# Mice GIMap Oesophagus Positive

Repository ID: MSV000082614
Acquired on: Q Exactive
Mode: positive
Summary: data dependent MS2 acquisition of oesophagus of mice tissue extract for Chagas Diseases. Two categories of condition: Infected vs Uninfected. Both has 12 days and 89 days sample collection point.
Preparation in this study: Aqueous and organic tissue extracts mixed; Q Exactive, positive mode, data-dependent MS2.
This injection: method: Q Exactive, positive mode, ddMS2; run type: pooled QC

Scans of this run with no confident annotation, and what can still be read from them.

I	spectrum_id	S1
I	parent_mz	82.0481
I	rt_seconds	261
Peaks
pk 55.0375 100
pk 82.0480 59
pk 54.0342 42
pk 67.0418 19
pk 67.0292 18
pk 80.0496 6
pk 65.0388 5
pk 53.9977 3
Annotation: Losses from the precursor: HCN to 55.0375.

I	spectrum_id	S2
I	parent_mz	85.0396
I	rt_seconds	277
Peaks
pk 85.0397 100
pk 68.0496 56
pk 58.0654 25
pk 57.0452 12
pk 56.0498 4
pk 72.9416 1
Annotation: Likely formula C3H4N2O ([M+H]+, ion C3H5N2O+).

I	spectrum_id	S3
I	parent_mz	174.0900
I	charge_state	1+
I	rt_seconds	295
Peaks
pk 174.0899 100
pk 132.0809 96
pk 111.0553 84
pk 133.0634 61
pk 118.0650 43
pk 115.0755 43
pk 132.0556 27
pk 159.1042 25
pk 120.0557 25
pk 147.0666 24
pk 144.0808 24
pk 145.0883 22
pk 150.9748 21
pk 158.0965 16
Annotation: Small ions: 158.0965 C11H12N+, 147.0666 C7H7N4+, 144.0808 C10H10N+, 132.0809 C9H10N+, 132.0556 C7H6N3+, 120.0557 C6H6N3+, 118.0650 C8H8N+, 115.0755 C6H11O2+.

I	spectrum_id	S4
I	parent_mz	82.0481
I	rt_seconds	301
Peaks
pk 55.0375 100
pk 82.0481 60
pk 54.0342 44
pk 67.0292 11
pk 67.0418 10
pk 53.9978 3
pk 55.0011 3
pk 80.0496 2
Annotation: Losses from the precursor: HCN to 55.0375.

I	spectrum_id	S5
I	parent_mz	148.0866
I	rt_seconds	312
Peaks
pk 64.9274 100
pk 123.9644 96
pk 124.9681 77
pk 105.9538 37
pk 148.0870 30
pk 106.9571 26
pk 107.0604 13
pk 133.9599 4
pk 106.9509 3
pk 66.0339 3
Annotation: Best ion formula, uncertain: C8H10N3+. Much of the strong signal is not assigned to this ion.

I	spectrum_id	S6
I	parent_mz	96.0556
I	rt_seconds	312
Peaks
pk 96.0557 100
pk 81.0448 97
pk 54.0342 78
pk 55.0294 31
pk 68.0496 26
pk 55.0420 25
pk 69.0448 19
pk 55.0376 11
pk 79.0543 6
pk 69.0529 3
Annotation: Best ion formula, uncertain: C4H6N3+. Confidence 0.70.
Ranked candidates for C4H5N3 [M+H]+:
0.14 2-aminopyrimidine, Nc1ncccn1
0.86 something else
Fragment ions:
54.0342 = C3H4N+
55.0294 = C2H3N2+
69.0448 = C3H5N2+
96.0557 = precursor

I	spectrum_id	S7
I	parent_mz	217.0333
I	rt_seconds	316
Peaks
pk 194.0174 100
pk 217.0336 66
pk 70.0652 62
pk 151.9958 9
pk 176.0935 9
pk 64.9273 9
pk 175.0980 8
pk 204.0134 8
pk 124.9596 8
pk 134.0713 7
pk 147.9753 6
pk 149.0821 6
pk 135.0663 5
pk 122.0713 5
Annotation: No annotation.

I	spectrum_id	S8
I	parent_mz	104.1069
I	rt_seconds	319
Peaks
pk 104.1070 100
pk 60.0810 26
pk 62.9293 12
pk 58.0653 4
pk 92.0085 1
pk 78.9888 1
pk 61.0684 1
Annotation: [M]+ of C5H14NO, probably Choline, C[N+](C)(C)CCO. Likely class: Organonitrogen compounds. This scan alone may not settle the call. Confidence 0.86.
Ranked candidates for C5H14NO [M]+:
0.86 Choline, C[N+](C)(C)CCO
0.14 something else
Fragment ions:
58.0653 = C3H8N+ dimethyliminium
60.0810 = C3H10N+ protonated trimethylamine
104.1070 = precursor

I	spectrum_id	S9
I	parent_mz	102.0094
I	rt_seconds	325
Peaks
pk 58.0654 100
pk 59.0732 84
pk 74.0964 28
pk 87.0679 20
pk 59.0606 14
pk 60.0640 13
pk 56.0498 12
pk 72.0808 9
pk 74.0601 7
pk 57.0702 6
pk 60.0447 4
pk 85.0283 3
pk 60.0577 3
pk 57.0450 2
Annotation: No annotation.

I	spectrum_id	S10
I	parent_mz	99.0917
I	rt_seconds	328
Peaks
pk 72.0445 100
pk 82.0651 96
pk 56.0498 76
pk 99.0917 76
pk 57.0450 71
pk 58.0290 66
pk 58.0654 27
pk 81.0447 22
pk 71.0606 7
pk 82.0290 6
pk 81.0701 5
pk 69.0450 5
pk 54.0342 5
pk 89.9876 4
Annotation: The ion is C5H11N2+. Confidence 0.99.
Fragment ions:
54.0342 = C3H4N+
56.0498 = C3H6N+
57.0450 = C2H5N2+
58.0654 = C3H8N+
69.0450 = C3H5N2+
71.0606 = C3H7N2+
82.0651 = C5H8N+
99.0917 = precursor

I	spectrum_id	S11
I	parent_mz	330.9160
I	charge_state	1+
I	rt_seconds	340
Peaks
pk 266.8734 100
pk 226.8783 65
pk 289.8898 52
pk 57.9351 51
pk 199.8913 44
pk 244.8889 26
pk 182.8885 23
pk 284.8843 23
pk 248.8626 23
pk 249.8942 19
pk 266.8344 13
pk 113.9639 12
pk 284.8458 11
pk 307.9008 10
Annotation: Likely inorganic or metal-containing ion. Confidence 0.80.

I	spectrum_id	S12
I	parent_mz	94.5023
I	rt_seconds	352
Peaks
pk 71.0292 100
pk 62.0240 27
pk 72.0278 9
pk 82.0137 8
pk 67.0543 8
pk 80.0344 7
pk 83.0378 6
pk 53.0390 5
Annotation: Unknown.

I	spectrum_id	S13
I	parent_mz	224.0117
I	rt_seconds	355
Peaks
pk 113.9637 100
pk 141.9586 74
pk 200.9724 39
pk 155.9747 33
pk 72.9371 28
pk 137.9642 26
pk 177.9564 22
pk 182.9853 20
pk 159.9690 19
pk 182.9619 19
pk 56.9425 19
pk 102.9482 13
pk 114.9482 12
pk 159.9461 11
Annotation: Likely inorganic or metal-containing ion. Confidence 0.80.

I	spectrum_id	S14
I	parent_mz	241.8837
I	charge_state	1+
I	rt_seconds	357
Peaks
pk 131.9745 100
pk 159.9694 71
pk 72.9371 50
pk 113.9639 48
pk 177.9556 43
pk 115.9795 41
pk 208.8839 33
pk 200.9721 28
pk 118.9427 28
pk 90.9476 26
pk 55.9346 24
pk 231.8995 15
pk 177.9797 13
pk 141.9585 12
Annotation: Likely inorganic or metal-containing ion. Confidence 0.80.

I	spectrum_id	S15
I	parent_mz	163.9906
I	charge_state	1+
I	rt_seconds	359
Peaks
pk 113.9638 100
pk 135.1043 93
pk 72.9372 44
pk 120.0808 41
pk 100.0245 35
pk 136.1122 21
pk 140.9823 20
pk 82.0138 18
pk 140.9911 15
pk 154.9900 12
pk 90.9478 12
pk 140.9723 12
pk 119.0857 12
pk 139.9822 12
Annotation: Not annotated.

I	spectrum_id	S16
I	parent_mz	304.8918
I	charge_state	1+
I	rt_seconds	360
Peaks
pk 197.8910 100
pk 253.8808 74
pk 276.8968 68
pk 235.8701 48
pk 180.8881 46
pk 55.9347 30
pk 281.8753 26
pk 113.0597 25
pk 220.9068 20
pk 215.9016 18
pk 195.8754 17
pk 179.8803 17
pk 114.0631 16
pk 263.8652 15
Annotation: Likely inorganic or metal-containing ion. Confidence 0.80.

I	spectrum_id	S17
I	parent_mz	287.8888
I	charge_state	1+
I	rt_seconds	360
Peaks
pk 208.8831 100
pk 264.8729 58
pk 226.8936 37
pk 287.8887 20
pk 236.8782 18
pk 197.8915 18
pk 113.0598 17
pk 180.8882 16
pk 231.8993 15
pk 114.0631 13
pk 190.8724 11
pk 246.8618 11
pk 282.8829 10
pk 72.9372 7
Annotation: Likely inorganic or metal-containing ion. Confidence 0.80.

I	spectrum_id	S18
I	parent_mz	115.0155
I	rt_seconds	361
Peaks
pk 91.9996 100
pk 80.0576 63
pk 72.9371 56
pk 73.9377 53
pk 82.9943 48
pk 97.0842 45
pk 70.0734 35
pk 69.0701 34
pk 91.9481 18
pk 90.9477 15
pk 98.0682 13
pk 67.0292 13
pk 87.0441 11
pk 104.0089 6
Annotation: Small ions: 67.0292 C3H3N2+.

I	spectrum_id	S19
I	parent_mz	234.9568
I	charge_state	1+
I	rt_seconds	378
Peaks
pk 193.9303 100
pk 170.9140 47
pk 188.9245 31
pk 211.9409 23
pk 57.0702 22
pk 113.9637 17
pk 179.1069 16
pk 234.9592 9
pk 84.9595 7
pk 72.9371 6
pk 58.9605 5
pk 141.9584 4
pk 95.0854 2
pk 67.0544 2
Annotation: Likely inorganic or metal-containing ion. Confidence 0.80.

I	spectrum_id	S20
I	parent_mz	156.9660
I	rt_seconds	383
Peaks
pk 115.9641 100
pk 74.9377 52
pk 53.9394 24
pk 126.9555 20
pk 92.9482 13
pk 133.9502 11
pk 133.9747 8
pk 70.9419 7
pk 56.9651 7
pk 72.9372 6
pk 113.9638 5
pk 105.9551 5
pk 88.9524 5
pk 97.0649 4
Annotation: Likely inorganic or metal-containing ion. Confidence 0.80.

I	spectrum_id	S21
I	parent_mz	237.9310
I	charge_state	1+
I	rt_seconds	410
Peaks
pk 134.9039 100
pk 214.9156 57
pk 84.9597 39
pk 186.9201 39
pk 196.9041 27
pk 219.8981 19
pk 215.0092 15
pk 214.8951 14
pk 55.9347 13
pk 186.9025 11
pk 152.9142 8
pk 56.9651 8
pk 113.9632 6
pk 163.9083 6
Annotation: Likely inorganic or metal-containing ion. Confidence 0.65.

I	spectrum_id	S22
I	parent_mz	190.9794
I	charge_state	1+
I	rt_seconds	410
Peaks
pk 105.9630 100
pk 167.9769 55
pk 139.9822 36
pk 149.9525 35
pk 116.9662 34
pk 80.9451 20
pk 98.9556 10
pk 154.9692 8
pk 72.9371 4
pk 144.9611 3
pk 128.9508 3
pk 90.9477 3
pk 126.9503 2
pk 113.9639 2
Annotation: Likely inorganic or metal-containing ion. Confidence 0.80.

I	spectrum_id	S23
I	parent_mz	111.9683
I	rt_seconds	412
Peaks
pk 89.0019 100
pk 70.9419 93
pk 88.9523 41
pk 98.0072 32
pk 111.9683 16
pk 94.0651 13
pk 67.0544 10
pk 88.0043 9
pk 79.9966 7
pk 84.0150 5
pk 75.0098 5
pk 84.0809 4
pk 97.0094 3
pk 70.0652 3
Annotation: Unassigned.

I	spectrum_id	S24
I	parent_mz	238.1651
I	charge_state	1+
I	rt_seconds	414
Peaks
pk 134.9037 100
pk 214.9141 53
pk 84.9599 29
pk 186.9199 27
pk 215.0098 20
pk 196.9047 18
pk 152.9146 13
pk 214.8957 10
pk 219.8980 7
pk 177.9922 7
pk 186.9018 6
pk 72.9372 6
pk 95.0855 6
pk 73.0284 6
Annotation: Unassigned.

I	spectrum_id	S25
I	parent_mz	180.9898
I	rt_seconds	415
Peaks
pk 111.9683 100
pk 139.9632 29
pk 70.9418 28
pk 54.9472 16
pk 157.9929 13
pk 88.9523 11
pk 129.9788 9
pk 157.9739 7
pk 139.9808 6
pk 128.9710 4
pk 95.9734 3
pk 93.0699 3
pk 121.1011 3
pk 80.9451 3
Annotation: Likely inorganic or metal-containing ion. Confidence 0.80.

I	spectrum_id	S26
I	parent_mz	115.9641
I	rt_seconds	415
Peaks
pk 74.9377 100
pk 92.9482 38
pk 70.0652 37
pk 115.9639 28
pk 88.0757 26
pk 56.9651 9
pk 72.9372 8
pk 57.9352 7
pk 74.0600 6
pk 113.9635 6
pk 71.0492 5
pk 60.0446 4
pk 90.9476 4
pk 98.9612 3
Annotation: Likely nickel adduct ion: NiC2H4NO+. Confidence 0.82.

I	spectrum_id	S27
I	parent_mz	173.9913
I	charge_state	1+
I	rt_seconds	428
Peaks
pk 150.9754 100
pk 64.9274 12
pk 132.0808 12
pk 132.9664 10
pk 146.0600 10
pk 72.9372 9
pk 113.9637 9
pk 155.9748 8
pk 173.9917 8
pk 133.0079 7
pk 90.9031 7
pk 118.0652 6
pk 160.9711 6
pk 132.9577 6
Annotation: Likely inorganic or metal-containing ion. Confidence 0.80.

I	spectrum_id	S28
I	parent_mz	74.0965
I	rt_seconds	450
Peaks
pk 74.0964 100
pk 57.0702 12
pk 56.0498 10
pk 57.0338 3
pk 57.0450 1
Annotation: The ion is C4H12N+.
